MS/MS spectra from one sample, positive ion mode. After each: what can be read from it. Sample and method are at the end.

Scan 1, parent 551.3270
m/z 495.265 intensiteit 0.79 C30H40O4P+ (C4H8 lost)
m/z 439.203 intensiteit 1.00 C26H32O4P+
m/z 383.141 intensiteit 0.50 C22H24O4P+
m/z 327.078 intensiteit 0.12 C18H16O4P+
-> [M+H]+ of C34H47O4P; a weak lead is bis(2,4-ditert-butylphenyl) phenyl phosphate, CC(C)(C)c1ccc(OP(=O)(Oc2ccccc2)Oc2ccc(C(C)(C)C)cc2C(C)(C)C)c(C(C)(C)C)c1 or something close to it. Likely class: Organic phosphoric acids and derivatives. Confidence 0.52. Retention time: 59.5 min.
Ranked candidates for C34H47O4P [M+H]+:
  bis(2,4-ditert-butylphenyl) phenyl phosphate, CC(C)(C)c1ccc(OP(=O)(Oc2ccccc2)Oc2ccc(C(C)(C)C)cc2C(C)(C)C)c(C(C)(C)C)c1, p=0.34
  other, p=0.66

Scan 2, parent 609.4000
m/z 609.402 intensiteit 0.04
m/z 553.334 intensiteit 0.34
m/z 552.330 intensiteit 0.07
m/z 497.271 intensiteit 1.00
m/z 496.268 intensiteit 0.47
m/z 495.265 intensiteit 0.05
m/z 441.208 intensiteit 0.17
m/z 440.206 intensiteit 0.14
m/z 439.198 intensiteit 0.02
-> Ion formula probably C38H56O4P+. What was isolated is the M+2 isotope of that ion. Retention time: 59.5 min.

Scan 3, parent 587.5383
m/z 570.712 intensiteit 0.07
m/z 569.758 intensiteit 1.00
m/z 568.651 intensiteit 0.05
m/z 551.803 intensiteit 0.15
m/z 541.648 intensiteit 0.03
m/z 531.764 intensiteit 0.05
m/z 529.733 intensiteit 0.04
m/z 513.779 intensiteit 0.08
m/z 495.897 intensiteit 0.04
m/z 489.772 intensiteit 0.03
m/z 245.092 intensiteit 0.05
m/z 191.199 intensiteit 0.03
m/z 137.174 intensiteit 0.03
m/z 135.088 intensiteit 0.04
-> Ion formula probably C39H71O3+. A better scan would help confirm this. Some main peaks are unassigned, so the spectrum may be mixed. Retention time: 59.2 min.

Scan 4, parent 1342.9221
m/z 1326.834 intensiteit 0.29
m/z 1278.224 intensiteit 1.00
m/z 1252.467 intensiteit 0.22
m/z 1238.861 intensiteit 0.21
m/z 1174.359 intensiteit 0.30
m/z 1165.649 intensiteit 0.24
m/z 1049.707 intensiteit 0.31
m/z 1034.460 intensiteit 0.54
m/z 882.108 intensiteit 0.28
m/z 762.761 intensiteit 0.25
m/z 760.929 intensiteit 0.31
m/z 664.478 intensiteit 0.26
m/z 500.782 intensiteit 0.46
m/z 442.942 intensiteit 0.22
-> Ion formula probably C84H130NO8P2+. This ion alone may not settle the call. Some main peaks are unassigned, so the spectrum may be mixed. Retention time: 59.4 min.

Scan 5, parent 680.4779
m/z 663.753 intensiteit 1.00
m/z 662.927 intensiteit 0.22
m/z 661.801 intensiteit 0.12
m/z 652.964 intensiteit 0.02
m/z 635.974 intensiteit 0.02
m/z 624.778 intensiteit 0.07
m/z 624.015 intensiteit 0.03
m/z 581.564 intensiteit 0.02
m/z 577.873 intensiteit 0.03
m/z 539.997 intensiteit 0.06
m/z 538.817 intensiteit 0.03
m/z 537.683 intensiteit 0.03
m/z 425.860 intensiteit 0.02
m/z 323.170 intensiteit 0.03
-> Ion formula probably C42H67NO4P+. This ion alone may not settle the call. Some main peaks are unassigned, so the spectrum may be mixed. Retention time: 59.4 min.

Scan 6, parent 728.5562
m/z 710.775 intensiteit 0.13
m/z 587.809 intensiteit 0.03
m/z 391.288 intensiteit 0.02
m/z 390.408 intensiteit 1.00 C27H52N+
m/z 364.392 intensiteit 0.09 C25H50N+
m/z 339.398 intensiteit 0.20 C24H51+
-> Tentatively the lipid PE 36:1 (C41H80NO8P, [M+H-H2O]+). Confidence 0.57. Retention time: 58.9 min.

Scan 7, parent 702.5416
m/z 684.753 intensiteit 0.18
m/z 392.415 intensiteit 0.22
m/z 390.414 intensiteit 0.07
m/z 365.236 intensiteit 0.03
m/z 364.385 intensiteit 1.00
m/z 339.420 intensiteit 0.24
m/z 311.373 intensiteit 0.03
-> Ion formula probably C39H77NO7P+. A better scan would help confirm this. Some main peaks are unassigned, so the spectrum may be mixed. Retention time: 59.2 min.

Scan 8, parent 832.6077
m/z 815.055 intensiteit 0.17
m/z 798.940 intensiteit 0.04
m/z 775.809 intensiteit 0.04
m/z 775.075 intensiteit 0.11
m/z 773.839 intensiteit 0.07
m/z 691.898 intensiteit 0.22
m/z 663.802 intensiteit 0.16
m/z 652.827 intensiteit 0.04
m/z 647.835 intensiteit 0.27
m/z 578.007 intensiteit 0.03
m/z 246.259 intensiteit 0.04
m/z 185.068 intensiteit 0.15 C8H11NO4+•
m/z 184.168 intensiteit 1.00 C11H22NO+
m/z 171.067 intensiteit 0.03
-> Probably PS 39:1, C45H86NO10P, as [M+H]+. A better scan would help confirm this. Confidence 0.71. Retention time: 59.8 min.

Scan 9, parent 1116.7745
m/z 630.618 intensiteit 0.09 C42H80NO2+
m/z 614.623 intensiteit 0.07 C42H80NO+
m/z 612.607 intensiteit 0.06
m/z 600.607 intensiteit 0.03
m/z 282.279 intensiteit 0.14 C18H36NO+
m/z 264.268 intensiteit 1.00 C18H34N+
m/z 252.268 intensiteit 0.12 C17H34N+
-> [M+H-H2O]+ of C60H111NO18; a weak lead is iGb3Cer d18:1/24:1, CCCCCCCCC=CCCCCCCCCCCCCCC(=O)NC(COC1OC(CO)C(OC2OC(CO)C(O)C(OC3OC(CO)C(O)C(O)C3O)C2O)C(O)C1O)C(O)C=CCCCCCCCCCCCCC or something close to it. Likely class: Sphingolipids. Confidence 0.51. Retention time: 59.8 min.

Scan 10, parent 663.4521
m/z 663.453 intensiteit 0.03 C42H64O4P+ precursor
m/z 607.391 intensiteit 0.32 C38H56O4P+ (C4H8 lost)
m/z 551.328 intensiteit 0.93 C34H48O4P+
m/z 495.265 intensiteit 1.00 C30H40O4P+
m/z 439.203 intensiteit 0.13 C26H32O4P+
-> [M+H]+ of C42H63O4P, probably Tris(2,4-di-tert-butylphenyl)phosphate, CC(C)(C)c1ccc(OP(=O)(Oc2ccc(C(C)(C)C)cc2C(C)(C)C)Oc2ccc(C(C)(C)C)cc2C(C)(C)C)c(C(C)(C)C)c1. Likely class: Organic phosphoric acids and derivatives. Confidence 0.80. Retention time: 59.3 min.
Ranked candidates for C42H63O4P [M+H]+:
  Tris(2,4-di-tert-butylphenyl)phosphate, CC(C)(C)c1ccc(OP(=O)(Oc2ccc(C(C)(C)C)cc2C(C)(C)C)Oc2ccc(C(C)(C)C)cc2C(C)(C)C)c(C(C)(C)C)c1, p=0.80
  tris(3,5-ditert-butylphenyl) phosphate, CC(C)(C)c1cc(OP(=O)(Oc2cc(C(C)(C)C)cc(C(C)(C)C)c2)Oc2cc(C(C)(C)C)cc(C(C)(C)C)c2)cc(C(C)(C)C)c1, p=0.04
  other, p=0.16

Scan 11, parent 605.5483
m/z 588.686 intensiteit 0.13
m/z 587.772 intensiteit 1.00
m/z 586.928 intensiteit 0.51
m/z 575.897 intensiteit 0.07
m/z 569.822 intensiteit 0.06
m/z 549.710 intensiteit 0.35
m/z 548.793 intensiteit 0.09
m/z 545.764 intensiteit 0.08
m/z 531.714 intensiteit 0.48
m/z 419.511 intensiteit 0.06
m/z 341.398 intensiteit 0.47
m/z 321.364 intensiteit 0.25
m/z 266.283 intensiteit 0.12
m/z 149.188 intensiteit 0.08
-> Ion formula probably C39H73O4+. A better scan would help confirm this. Retention time: 60.3 min.

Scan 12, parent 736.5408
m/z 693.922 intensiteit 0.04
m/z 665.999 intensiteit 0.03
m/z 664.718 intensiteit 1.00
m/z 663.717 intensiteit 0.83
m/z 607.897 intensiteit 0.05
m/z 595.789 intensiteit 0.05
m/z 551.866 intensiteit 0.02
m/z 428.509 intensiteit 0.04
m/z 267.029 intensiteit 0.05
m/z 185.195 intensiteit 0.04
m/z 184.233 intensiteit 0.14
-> Ion formula probably C51H71NNaO+. A better scan would help confirm this. Some main peaks are unassigned, so the spectrum may be mixed. Retention time: 59.7 min.

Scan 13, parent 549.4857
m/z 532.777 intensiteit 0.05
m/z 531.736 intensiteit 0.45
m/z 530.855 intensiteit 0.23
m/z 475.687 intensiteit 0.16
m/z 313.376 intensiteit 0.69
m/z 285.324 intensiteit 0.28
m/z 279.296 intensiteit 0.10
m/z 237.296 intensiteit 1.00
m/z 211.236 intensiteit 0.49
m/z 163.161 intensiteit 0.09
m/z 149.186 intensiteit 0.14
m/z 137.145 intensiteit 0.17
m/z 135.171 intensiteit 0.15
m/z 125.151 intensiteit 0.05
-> Ion formula C35H65O4+; adduct and structure open. A better scan would help confirm this. Retention time: 59.3 min.

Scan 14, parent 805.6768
m/z 789.017 intensiteit 0.14
m/z 763.835 intensiteit 0.10
m/z 748.765 intensiteit 0.04
m/z 747.709 intensiteit 0.06
m/z 665.833 intensiteit 0.38
m/z 664.808 intensiteit 0.02
m/z 626.960 intensiteit 0.03
m/z 621.897 intensiteit 0.04
m/z 185.095 intensiteit 0.19 C13H13O+
m/z 184.139 intensiteit 1.00
-> Ion formula probably C45H94N2O7P+. A better scan would help confirm this. Confidence 0.75. Retention time: 60.0 min.

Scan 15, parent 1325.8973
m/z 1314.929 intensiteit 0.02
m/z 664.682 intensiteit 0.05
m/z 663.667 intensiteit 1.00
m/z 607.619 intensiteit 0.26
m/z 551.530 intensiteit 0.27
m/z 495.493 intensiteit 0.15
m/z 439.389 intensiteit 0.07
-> Ion formula probably C84H127O8P2+. This ion alone may not settle the call. Some main peaks are unassigned, so the spectrum may be mixed. Retention time: 59.5 min.

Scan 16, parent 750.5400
m/z 750.540 intensiteit 0.36 C41H78NNaO7P+ precursor
m/z 707.499 intensiteit 1.00 C39H73NaO7P+ (C2H5N lost)
m/z 609.521 intensiteit 0.24 C39H70NaO3+
m/z 587.539 intensiteit 0.24
m/z 441.238 intensiteit 0.13
m/z 412.258 intensiteit 0.06
m/z 305.284 intensiteit 0.10 C21H37O+
m/z 186.078 intensiteit 0.14
m/z 185.077 intensiteit 0.15
m/z 184.073 intensiteit 0.37
m/z 164.008 intensiteit 0.69 C2H8NNaO4P+
m/z 145.998 intensiteit 0.07 C2H6NNaO3P+
m/z 120.966 intensiteit 0.23
m/z 109.101 intensiteit 0.04 C8H13+
-> Ion formula probably C41H78NNaO7P+. Likely class: Glycerophospholipids. A better scan would help confirm this. Confidence 0.82. Retention time: 58.8 min.

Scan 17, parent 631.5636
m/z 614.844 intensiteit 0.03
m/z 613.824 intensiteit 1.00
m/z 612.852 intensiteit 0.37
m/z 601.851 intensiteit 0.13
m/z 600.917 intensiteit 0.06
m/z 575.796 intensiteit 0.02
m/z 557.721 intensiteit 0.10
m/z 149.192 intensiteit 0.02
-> Reads as inorganic or metal-containing ion. A better scan would help confirm this. Confidence 0.77. Retention time: 59.9 min.

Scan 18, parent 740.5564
m/z 722.783 intensiteit 0.20
m/z 391.469 intensiteit 0.03
m/z 378.407 intensiteit 0.07 C26H52N+
m/z 377.443 intensiteit 0.37
m/z 365.242 intensiteit 0.03
m/z 364.408 intensiteit 1.00
m/z 350.385 intensiteit 0.06
-> Tentatively the lipid PC 34:2 (C42H80NO8P, [M+H-H2O]+). A better scan would help confirm this. Confidence 0.69. Retention time: 58.7 min.

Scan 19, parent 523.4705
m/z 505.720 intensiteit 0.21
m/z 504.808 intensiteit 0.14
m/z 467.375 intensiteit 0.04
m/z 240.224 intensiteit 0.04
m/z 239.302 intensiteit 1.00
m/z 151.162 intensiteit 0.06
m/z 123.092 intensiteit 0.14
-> Ion formula C33H63O4+; adduct and structure open. A better scan would help confirm this. Retention time: 58.8 min.

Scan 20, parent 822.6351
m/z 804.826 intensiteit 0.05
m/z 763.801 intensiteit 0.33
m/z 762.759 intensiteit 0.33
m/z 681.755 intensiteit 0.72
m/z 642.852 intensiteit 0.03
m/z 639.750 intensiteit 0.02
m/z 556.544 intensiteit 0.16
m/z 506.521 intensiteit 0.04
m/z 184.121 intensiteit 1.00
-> Ion formula probably C48H89NO7P+. A better scan would help confirm this. Some main peaks are unassigned, so the spectrum may be mixed. Retention time: 60.3 min.

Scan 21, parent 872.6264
m/z 687.626 intensiteit 0.57
m/z 572.088 intensiteit 0.06
m/z 472.548 intensiteit 0.06
m/z 349.348 intensiteit 0.06 C24H45O+
m/z 311.294 intensiteit 0.06 C20H39O2+
m/z 309.278 intensiteit 0.65 C20H37O2+
m/z 210.197 intensiteit 0.13
m/z 184.073 intensiteit 1.00 C5H15NO4P+
m/z 153.138 intensiteit 0.14
m/z 138.128 intensiteit 0.30 C9H16N+
m/z 113.107 intensiteit 0.23
m/z 104.107 intensiteit 0.12 C5H14NO+
m/z 98.096 intensiteit 0.13 C6H12N+
m/z 95.085 intensiteit 0.07 C7H11+
-> Probably PS 42:2, C48H90NO10P, as [M+H]+. Confidence 0.75. Retention time: 60.1 min.

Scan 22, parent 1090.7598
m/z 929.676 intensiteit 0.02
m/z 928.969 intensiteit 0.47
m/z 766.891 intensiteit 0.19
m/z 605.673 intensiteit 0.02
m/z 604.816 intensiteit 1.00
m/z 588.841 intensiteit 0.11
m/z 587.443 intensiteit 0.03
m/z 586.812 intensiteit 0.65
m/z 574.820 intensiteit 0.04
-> Ion formula C58H108NO17+; adduct and structure open. A better scan would help confirm this. Some main peaks are unassigned, so the spectrum may be mixed. Retention time: 59.9 min.

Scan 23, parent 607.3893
m/z 551.328 intensiteit 0.20 C34H48O4P+ (C4H8 lost)
m/z 495.265 intensiteit 1.00 C30H40O4P+
m/z 439.203 intensiteit 0.30 C26H32O4P+
m/z 383.141 intensiteit 0.04 C22H24O4P+
m/z 95.086 intensiteit 0.03
-> Ion C38H56O4P+, likely [M+H]+ of C38H55O4P; structure open. Likely class: Organic phosphoric acids and derivatives. Confidence 0.88. Retention time: 59.4 min.
Ranked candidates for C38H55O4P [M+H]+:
  CC(C)(C)c1ccc(OP(=O)(Oc2ccc(C(C)(C)C)cc2C(C)(C)C)Oc2ccc(C(C)(C)C)cc2C(C)(C)C)cc1 (in silico), p=0.16
  (2-tert-butylphenyl) bis(2,4-ditert-butylphenyl) phosphate, CC(C)(C)c1ccc(OP(=O)(Oc2ccccc2C(C)(C)C)Oc2ccc(C(C)(C)C)cc2C(C)(C)C)c(C(C)(C)C)c1, p=0.04
  other, p=0.80

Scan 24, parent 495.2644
m/z 495.265 intensiteit 0.86 C30H40O4P+ precursor
m/z 439.203 intensiteit 1.00 C26H32O4P+ (C4H8 lost)
m/z 383.141 intensiteit 0.43 C22H24O4P+
m/z 327.078 intensiteit 0.09 C18H16O4P+
-> Tentatively tris(4-tert-butylphenyl) phosphate, CC(C)(C)c1ccc(OP(=O)(Oc2ccc(C(C)(C)C)cc2)Oc2ccc(C(C)(C)C)cc2)cc1 (C30H39O4P, [M+H]+). Likely class: Organic phosphoric acids and derivatives. Confidence 0.53. Retention time: 59.5 min.
Ranked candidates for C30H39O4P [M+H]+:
  tris(4-tert-butylphenyl) phosphate, CC(C)(C)c1ccc(OP(=O)(Oc2ccc(C(C)(C)C)cc2)Oc2ccc(C(C)(C)C)cc2)cc1, p=0.53
  Tris(tert-butylphenyl) phosphate, CC(C)(C)c1ccccc1OP(=O)(Oc1ccccc1C(C)(C)C)Oc1ccccc1C(C)(C)C, p=0.09
  tris[4-(2-methylpropyl)phenyl] phosphate, CC(C)Cc1ccc(OP(=O)(Oc2ccc(CC(C)C)cc2)Oc2ccc(CC(C)C)cc2)cc1, p=0.06
  other, p=0.32

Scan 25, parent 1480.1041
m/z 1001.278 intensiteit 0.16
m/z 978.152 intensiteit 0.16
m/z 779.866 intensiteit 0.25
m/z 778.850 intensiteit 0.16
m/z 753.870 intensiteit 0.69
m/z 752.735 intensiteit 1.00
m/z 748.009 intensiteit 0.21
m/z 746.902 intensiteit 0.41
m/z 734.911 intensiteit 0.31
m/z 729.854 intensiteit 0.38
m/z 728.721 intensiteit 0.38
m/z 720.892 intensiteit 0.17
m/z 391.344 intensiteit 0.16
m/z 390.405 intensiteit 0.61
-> Ion formula probably C84H157N2O14P2+. This ion alone may not settle the call. Some main peaks are unassigned, so the spectrum may be mixed. Retention time: 58.6 min.

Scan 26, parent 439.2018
m/z 439.203 intensiteit 0.38 C26H32O4P+ precursor
m/z 383.141 intensiteit 0.99 C22H24O4P+ (C4H8 lost)
m/z 327.078 intensiteit 1.00 C18H16O4P+
-> Ion C26H32O4P+, likely [M+H]+ of C26H31O4P; structure open. Confidence 0.78. Retention time: 59.5 min.
Ranked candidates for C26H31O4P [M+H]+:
  bis(4-tert-butylphenyl) phenyl phosphate, CC(C)(C)c1ccc(OP(=O)(Oc2ccccc2)Oc2ccc(C(C)(C)C)cc2)cc1, p=0.30
  bis(2-tert-butylphenyl) phenyl phosphate, CC(C)(C)c1ccccc1OP(=O)(Oc1ccccc1)Oc1ccccc1C(C)(C)C, p=0.12
  (2,4-ditert-butylphenyl) diphenyl phosphate, CC(C)(C)c1ccc(OP(=O)(Oc2ccccc2)Oc2ccccc2)c(C(C)(C)C)c1, p=0.03
  other, p=0.55

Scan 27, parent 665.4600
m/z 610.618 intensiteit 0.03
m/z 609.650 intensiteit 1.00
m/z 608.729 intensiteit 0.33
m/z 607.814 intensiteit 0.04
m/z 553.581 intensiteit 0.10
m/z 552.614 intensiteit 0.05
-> Ion formula probably C42H64O4P+. What was isolated is the M+2 isotope of that ion. Retention time: 59.4 min.

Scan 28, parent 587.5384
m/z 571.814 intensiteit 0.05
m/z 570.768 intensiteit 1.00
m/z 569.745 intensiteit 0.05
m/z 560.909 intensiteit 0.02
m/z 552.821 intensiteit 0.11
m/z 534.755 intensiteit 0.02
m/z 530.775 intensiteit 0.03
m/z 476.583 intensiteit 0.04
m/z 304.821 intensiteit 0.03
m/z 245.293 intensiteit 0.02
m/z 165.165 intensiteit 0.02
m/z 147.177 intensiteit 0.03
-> Ion formula probably C39H71O3+. A better scan would help confirm this. Some main peaks are unassigned, so the spectrum may be mixed. Retention time: 58.6 min.

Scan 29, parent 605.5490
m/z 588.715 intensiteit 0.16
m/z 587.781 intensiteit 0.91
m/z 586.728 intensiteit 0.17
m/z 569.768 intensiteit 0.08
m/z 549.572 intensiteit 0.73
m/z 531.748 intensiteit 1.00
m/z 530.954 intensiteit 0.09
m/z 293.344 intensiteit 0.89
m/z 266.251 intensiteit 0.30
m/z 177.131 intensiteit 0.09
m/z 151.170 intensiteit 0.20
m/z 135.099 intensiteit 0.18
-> Ion formula C39H73O4+; adduct and structure open. A better scan would help confirm this. Retention time: 59.3 min.

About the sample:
Organism or sample type: Homo sapiens
MS platform: LTQ Orbitrap Velos
Preparation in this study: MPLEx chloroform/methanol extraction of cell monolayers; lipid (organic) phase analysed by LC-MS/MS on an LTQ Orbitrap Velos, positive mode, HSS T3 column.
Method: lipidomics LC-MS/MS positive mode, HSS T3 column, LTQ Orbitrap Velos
Time: 48 h
Material: primary human airway epithelial cells
Treatment: mock infection
Study: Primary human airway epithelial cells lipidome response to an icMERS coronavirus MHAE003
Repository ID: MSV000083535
